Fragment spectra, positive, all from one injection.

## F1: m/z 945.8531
w, <10% at m/z 563.5125 [C35H67N2O3+] / 564.5032 / 576.5080 / 577.5174 / 578.5267 / 589.5276 [C37H69N2O3+] / 590.5218 / 603.5323 / 604.5398 / 618.5499 / 623.5840 / 631.5690 [C41H75O4+] / 632.5624 [C40H74NO4+] / 645.5801 / 659.5908 [C38H79N2O6+] / 660.5975 / 671.5900 [C39H79N2O6+] / 672.6017 / 674.6228 / 686.6188 / 928.8333 [C59H110NO6+ (NH3 lost)] / 928.9785.
m, 10-50% at m/z 646.5862.
s, >50% at m/z 945.8608 [precursor].
Assignment: Ion formula probably C59H113N2O6+. Another ion of the same compound would help confirm this. Confidence 0.75. Retention 653 s.

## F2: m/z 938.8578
w, <10% at m/z 339.2876 [C21H39O3+] / 565.5217 / 597.4982 / 639.5856 / 662.6180 / 681.6102 / 853.8399 [C58H109O3+ (C3H3NO2 lost)] / 869.8248 / 870.7770 / 920.9355 / 921.8727.
m, 10-50% at m/z 577.5187 [C37H69O4+] / 593.5864 [C39H77O3+] / 597.4748 [C38H63NO4+•] / 599.4989 / 599.5217 / 625.5430 [C41H71NO3+•] / 655.5573 [C42H73NO4+•] / 664.6191 [C42H82NO4+] / 665.6259 [C46H81O2+] / 681.5839 [C45H77O4+] / 844.7755 [C54H102NO5+ (C7H10 lost)] / 856.7454 / 869.7786 [C56H103NO5+•] / 921.8165 / 921.8576.
s, >50% at m/z 625.5160 [C41H69O4+] / 653.5458 [C43H73O4+].
Assignment: Ion formula probably C61H112NO5+. A better scan would help confirm this. Confidence 0.77. Retention 668 s.

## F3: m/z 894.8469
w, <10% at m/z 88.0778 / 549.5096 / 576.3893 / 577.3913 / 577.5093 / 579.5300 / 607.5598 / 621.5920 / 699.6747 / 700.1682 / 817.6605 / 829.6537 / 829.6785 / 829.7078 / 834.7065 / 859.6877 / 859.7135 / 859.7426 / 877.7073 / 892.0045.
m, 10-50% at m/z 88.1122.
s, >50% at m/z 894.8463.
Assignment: Ion formula probably C56H112NO6+. Class: Glycerolipids. Confidence 0.85. Retention 720 s.

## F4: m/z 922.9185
w, <10% at m/z 551.5017 / 565.5538 / 577.5152 / 579.5334 / 621.6149 / 623.4927 / 663.6234.
m, 10-50% at m/z 537.5222 [C35H69O3+] / 905.8967.
s, >50% at m/z 649.6446 [C43H85O3+] / 922.9168 [precursor].
Assignment: Ion formula probably C59H120NO5+. Retention 722 s.

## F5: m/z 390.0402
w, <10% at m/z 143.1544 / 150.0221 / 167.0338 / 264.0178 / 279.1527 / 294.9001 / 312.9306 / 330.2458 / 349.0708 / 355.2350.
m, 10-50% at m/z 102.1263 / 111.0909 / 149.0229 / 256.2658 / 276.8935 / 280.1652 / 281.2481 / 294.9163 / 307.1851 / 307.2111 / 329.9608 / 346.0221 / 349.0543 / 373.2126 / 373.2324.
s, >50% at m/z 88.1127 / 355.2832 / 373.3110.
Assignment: Low-mass fragments fit 143.1544 C8H19N2+, 111.0909 C6H11N2+, 88.1127 C5H14N+. Retention 743 s.

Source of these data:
Source: Mus musculus
This injection: treatment: adipocyte conditioned medium, palmitate + oleate; material: macrophages; genotype: wild type; method: QTOF positive mode
Title: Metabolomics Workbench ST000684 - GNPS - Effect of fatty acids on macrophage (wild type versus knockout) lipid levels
